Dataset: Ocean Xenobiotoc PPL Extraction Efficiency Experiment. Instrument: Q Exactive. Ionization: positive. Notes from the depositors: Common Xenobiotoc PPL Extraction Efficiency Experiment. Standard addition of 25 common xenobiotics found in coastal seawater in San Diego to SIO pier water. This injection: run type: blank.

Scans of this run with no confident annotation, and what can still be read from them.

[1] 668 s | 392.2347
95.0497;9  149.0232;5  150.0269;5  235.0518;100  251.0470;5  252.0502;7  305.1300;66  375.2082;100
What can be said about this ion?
Ion formula probably C22H35NO3P+.
Annotated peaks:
- m/z 235.0518 C12H12O3P+
- m/z 305.1300 C17H22O3P+ (loss of C5H13N)
- m/z 375.2082 C22H32O3P+ (loss of NH3)

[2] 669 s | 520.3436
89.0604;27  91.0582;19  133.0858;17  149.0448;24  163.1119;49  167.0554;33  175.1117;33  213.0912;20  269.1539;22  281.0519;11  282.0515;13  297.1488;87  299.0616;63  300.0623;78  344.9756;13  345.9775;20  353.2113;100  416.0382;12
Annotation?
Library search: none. No confident formula. Low-mass fragments fit 89.0604 C4H9O2+. Possible markers: 89.0604 (polyethylene glycol unit).

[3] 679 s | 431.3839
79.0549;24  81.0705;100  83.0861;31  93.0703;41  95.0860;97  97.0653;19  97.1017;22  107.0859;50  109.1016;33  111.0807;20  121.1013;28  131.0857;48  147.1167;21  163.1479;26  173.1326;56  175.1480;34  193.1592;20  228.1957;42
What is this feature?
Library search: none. Formula candidates: C24H51N2O4+ 0.65. Assuming C24H51N2O4+: fragment formulas: 228.1957 C13H26NO2+, 193.1592 C13H21O+, 175.1480 C13H19+, 173.1326 C13H17+, 163.1479 C12H19+, 147.1167 C11H15+, 131.0857 C10H11+, 121.1013 C9H13+, 111.0807 C7H11O+, 109.1016 C8H13+, 107.0859 C8H11+, 97.1017 C7H13+, 97.0653 C6H9O+, 95.0860 C7H11+, 93.0703 C7H9+, 83.0861 C6H11+, 81.0705 C6H9+, 79.0549 C6H7+.

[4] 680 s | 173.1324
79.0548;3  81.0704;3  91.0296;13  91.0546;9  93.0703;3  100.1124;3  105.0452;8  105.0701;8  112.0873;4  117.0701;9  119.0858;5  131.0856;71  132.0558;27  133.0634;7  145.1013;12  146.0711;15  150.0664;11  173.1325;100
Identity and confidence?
Ion formula probably C13H17+.
Annotated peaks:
- m/z 79.0548 C6H7+ (loss of C7H10)
- m/z 81.0704 C6H9+ (loss of C7H8)
- m/z 91.0546 C7H7+ (loss of C6H10)
- m/z 93.0703 C7H9+ (loss of C6H8)
- m/z 105.0701 C8H9+ (loss of C5H8)
- m/z 117.0701 C9H9+ (loss of C4H8)
- m/z 119.0858 C9H11+ (loss of C4H6)
- m/z 131.0856 C10H11+ (loss of C3H6)
- m/z 145.1013 C11H13+ (loss of C2H4)
- m/z 173.1325 C13H17+ (precursor)

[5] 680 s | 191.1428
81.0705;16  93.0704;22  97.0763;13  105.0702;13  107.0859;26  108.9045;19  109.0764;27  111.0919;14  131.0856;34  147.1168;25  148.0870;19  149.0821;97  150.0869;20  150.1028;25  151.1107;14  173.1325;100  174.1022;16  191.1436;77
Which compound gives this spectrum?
Ion formula C13H19O+; adduct and structure open.

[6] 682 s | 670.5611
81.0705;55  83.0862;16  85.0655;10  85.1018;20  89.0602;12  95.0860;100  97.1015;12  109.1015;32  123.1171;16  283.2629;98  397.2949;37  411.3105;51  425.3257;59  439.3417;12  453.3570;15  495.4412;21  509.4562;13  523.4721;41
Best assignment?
Ion formula probably C39H76NO7+.
Annotated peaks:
- m/z 81.0705 C6H9+
- m/z 83.0862 C6H11+
- m/z 85.0655 C5H9O+
- m/z 85.1018 C6H13+
- m/z 95.0860 C7H11+
- m/z 97.1015 C7H13+
- m/z 109.1015 C8H13+
- m/z 123.1171 C9H15+
- m/z 283.2629 C18H35O2+
- m/z 397.2949 C23H41O5+
- m/z 411.3105 C24H43O5+
- m/z 425.3257 C25H45O5+
- m/z 439.3417 C26H47O5+
- m/z 453.3570 C27H49O5+
- m/z 495.4412 C31H59O4+
- m/z 509.4562 C32H61O4+
- m/z 523.4721 C33H63O4+

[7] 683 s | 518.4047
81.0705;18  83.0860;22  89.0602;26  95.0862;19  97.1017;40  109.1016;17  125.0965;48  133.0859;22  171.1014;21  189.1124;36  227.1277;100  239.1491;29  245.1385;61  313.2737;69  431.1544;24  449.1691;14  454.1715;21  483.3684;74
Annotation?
Ion formula probably C28H56NO7+.
Annotated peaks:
- m/z 81.0705 C6H9+
- m/z 83.0860 C6H11+
- m/z 95.0862 C7H11+
- m/z 97.1017 C7H13+
- m/z 109.1016 C8H13+
- m/z 125.0965 C8H13O+
- m/z 171.1014 C9H15O3+
- m/z 189.1124 C9H17O4+
- m/z 227.1277 C12H19O4+
- m/z 239.1491 C10H23O6+
- m/z 245.1385 C12H21O5+
- m/z 313.2737 C19H37O3+
- m/z 483.3684 C28H51O6+ (loss of H2O + NH3)

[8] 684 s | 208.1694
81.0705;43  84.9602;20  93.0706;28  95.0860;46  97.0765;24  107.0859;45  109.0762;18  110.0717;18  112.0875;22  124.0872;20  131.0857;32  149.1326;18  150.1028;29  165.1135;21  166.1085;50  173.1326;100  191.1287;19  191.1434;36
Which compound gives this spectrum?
Ion formula probably C13H22NO+.
Annotated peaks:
- m/z 81.0705 C6H9+
- m/z 93.0706 C7H9+
- m/z 95.0860 C7H11+
- m/z 107.0859 C8H11+
- m/z 131.0857 C10H11+ (loss of C3H11NO)
- m/z 149.1326 C11H17+ (loss of C2H5NO)
- m/z 173.1326 C13H17+ (loss of H2O + NH3)
- m/z 191.1434 C13H19O+ (loss of NH3)
